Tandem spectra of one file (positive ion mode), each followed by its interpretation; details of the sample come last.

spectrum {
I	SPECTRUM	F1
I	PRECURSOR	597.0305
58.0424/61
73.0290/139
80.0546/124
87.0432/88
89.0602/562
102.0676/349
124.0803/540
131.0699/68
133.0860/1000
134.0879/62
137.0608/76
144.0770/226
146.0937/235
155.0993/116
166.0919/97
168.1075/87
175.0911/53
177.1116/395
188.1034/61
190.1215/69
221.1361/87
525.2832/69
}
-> Low-mass fragments fit 89.0602 C4H9O2+, 87.0432 C4H7O2+, 73.0290 C3H5O2+. Often a marker: 89.0602 (polyethylene glycol unit); isomers are possible. Retention time: 4.9 min.

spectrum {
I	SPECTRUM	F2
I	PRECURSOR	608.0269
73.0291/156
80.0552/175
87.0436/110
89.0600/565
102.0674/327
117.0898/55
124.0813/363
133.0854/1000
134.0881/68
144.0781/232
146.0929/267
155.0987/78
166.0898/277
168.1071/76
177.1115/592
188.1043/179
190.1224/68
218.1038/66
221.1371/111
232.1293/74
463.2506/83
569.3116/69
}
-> Low-mass fragments fit 89.0600 C4H9O2+, 87.0436 C4H7O2+, 73.0291 C3H5O2+. Often a marker: 89.0600 (polyethylene glycol unit); isomers are possible. Retention time: 4.9 min.

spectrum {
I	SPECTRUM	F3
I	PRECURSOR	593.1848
58.0429/87
73.0296/125 = C3H5O2+
80.0548/382
87.0439/291 = C4H7O2+
89.0601/692 = C4H9O2+
90.0625/80
102.0670/566
124.0806/518
133.0856/1000 = C6H13O3+
144.0781/103
146.0933/282
149.0841/95
152.0594/93
155.0991/93
166.0892/155
168.1068/93
174.0727/89
175.0985/115
177.1137/554
188.1028/97
221.1348/136
481.2592/82
}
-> Ion formula probably C26H34NaO14+. This spectrum alone may not be enough to confirm it. Retention time: 4.9 min.

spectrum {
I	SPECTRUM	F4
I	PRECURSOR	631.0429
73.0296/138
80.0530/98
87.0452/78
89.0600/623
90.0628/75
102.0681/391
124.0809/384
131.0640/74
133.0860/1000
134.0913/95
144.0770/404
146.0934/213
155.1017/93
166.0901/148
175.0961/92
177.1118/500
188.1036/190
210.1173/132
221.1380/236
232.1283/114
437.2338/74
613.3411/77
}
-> Low-mass fragments fit 89.0600 C4H9O2+, 87.0452 C4H7O2+, 73.0296 C3H5O2+. Often a marker: 89.0600 (polyethylene glycol unit); isomers are possible. Retention time: 5.0 min.

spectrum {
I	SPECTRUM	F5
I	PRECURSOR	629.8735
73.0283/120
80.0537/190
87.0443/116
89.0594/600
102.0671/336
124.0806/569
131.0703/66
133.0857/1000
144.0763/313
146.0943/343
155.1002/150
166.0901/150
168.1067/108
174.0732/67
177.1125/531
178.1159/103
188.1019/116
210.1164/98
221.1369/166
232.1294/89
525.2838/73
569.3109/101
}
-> Low-mass fragments fit 89.0594 C4H9O2+, 87.0443 C4H7O2+, 73.0283 C3H5O2+. Often a marker: 89.0594 (polyethylene glycol unit); isomers are possible. Retention time: 5.0 min.

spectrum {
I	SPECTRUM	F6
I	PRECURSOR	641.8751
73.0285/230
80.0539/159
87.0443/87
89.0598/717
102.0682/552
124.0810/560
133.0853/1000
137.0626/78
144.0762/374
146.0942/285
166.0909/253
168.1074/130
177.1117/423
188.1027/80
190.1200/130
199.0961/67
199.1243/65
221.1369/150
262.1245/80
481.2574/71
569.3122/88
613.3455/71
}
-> Low-mass fragments fit 89.0598 C4H9O2+, 87.0443 C4H7O2+, 73.0285 C3H5O2+. Often a marker: 89.0598 (polyethylene glycol unit); isomers are possible. Retention time: 5.0 min.

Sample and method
Organism: Homo sapiens
Acquired on: impact
Study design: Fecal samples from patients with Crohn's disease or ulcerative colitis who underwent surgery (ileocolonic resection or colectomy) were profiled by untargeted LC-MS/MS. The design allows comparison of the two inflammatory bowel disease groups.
Run details: clinical group: ulcerative colitis; treatment: surgery (ileocolonic resection or colectomy); material: feces
Dataset: SEED Grants - IBD Fecal
Keywords: GNPS, IBD, Fecal, Metabolomics
Repository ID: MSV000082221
